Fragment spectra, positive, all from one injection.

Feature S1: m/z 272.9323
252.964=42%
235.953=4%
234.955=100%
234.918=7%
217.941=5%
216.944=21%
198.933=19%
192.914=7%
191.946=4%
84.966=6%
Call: Reads as inorganic or metal-containing ion. (p = 0.80). Retention 11 s.

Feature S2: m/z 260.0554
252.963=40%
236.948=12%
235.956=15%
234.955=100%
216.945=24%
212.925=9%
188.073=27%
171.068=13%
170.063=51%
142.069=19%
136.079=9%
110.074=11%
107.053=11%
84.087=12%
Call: Likely iron adduct ion: FeC7H19NO4Na+. (p = 0.61). Retention 151 s.

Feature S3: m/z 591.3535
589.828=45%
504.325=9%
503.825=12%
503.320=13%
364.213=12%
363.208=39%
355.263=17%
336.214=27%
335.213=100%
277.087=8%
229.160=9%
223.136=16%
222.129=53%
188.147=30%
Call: Ion formula probably C34H47N4O5+. (p = 0.63). Retention 385 s.
Fragment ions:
- 222.129 = C16H16N+
- 223.136 = C13H19O3+
- 229.160 = C16H21O+
- 277.087 = C18H13O3+
- 335.213 = C22H27N2O+
- 504.325 = C31H42N3O3+ (C3H5NO2 lost)

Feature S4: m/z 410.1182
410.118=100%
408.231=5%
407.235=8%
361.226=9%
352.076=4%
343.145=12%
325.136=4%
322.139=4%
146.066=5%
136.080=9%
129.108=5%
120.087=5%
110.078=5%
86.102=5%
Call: No formula scored well. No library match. Retention 187 s.

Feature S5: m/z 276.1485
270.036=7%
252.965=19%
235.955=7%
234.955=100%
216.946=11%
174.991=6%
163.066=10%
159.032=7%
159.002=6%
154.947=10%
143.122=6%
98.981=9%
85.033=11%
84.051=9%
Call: Reads as inorganic or metal-containing ion. A better scan would help confirm this. (p = 0.72). Retention 39 s.

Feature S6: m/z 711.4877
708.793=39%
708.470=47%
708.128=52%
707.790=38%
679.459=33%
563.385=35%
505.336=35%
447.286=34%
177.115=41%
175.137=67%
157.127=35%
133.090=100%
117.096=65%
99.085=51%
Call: Precursor loses CH4O to 679.459. No formula scored well. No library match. Retention 555 s.

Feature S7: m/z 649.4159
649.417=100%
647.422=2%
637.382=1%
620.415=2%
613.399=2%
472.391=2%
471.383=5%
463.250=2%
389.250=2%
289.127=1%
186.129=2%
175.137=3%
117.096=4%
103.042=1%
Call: Precursor loses 2 H2O to 613.399. No formula scored well. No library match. Retention 465 s.

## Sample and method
Organism: Mus musculus
Acquired on: impact
Health: Chagas disease (infected)
Treatment: Trypanosoma cruzi infection (CL+Luc)
Extract: 50% methanol
Latitude and longitude as deposited: 32.84 N, 117.26 W
Method: LC-MS C18 positive ESI, maXis Impact
Infection phase: post
Material: feces
Time: day 7 post-infection
Keywords: Chagas, fecal, Trypanosoma cruzi
Accession: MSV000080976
